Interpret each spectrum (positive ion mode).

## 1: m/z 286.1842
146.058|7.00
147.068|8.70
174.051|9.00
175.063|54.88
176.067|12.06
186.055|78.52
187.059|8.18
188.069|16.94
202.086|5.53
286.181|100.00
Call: Likely calcium adduct ion: CaC15H29NNa+. RT 377 s.

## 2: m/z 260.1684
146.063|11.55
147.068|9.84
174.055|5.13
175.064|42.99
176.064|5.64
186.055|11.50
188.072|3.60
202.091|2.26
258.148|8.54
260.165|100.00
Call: Likely calcium adduct ion: CaC15H26N+. This scan alone may not settle the call. RT 387 s.

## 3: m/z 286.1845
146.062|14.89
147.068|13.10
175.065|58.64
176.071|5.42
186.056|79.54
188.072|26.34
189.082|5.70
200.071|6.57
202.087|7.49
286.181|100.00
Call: Likely calcium adduct ion: CaC17H28N+. RT 385 s.

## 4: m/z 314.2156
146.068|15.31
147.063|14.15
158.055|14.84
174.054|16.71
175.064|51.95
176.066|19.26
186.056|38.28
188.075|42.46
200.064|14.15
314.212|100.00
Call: Ion formula probably C20H28NO2+. This scan alone may not settle the call. RT 387 s.

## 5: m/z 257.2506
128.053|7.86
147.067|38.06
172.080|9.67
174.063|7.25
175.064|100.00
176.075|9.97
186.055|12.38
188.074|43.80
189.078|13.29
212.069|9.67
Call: Ion formula probably C16H33O2+. This scan alone may not settle the call. Much of the strong signal is not assigned to this ion. RT 390 s.

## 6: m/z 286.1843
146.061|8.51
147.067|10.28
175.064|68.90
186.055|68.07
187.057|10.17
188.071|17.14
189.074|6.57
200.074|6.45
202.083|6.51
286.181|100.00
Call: Likely calcium adduct ion: CaC15H29NNa+. RT 393 s.

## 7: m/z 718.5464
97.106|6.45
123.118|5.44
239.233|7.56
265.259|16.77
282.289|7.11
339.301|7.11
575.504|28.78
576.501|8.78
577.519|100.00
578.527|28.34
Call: Losses from the precursor: C2H8NO4P to 577.519. Peaks explained: 578.527 C33H73NO4P+, 577.519 C37H69O4+, 576.501 C36H66NO4+, 575.504 C37H67O4+, 339.301 C25H39+, 123.118 C9H15+. Likely the lipid PE 34:1 (C39H76NO8P, [M+H]+). RT 383 s.

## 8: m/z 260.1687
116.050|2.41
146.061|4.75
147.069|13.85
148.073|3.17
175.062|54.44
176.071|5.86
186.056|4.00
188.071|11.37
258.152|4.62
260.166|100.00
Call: Peaks explained: 188.071 C11H10NO2+, 176.071 C10H10NO2+, 146.061 C9H8NO+, 116.050 C8H6N+. Ion C16H22NO2+, likely [M+H]+ of C16H21NO2; structure open. RT 377 s.
Structure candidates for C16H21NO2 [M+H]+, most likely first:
  2-heptyl-3-hydroxy-4(1H)-Quinolone, CCCCCCCc1nc2ccccc2c(O)c1O 0.25
  none of these 0.75

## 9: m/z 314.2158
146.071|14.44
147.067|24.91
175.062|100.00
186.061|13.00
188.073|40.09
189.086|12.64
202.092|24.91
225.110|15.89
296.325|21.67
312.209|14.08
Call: Ion formula probably C20H28NO2+. This scan alone may not settle the call. RT 377 s.

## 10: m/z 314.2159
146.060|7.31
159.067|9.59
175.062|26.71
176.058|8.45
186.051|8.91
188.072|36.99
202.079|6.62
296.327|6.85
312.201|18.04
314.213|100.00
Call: Reads as metal adduct ion. RT 375 s.

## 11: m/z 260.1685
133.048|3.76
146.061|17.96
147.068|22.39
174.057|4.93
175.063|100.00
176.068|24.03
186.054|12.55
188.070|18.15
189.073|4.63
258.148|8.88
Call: Fragments: 188.070 C11H10NO2+, 174.057 C10H8NO2+, 146.061 C9H8NO+. Ion C16H22NO2+, likely [M+H]+ of C16H21NO2; structure open. RT 379 s.
Structure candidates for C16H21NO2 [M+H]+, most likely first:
  2-heptyl-3-hydroxy-4(1H)-Quinolone, CCCCCCCc1nc2ccccc2c(O)c1O 0.25
  none of these 0.75

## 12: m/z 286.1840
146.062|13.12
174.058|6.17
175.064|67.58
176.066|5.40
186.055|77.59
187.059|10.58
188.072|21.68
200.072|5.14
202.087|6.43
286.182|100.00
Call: Likely calcium adduct ion: CaC17H28N+. RT 383 s.

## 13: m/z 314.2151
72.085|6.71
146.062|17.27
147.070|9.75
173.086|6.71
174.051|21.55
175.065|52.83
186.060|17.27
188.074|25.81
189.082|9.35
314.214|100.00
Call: Reads as metal adduct ion. RT 383 s.

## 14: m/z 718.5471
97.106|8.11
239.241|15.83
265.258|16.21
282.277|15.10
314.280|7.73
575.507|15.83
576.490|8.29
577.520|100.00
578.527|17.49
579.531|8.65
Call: Losses from the precursor: C2H8NO4P to 577.520. Ion formula probably C39H77NO8P+. RT 377 s.

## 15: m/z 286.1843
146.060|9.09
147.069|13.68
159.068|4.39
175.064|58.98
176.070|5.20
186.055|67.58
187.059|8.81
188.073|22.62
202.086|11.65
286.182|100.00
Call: Likely calcium adduct ion: CaC15H29NNa+. RT 387 s.

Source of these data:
Organism: Pseudomonas aeruginosa
Mass spectrometer: microTOF LC
Study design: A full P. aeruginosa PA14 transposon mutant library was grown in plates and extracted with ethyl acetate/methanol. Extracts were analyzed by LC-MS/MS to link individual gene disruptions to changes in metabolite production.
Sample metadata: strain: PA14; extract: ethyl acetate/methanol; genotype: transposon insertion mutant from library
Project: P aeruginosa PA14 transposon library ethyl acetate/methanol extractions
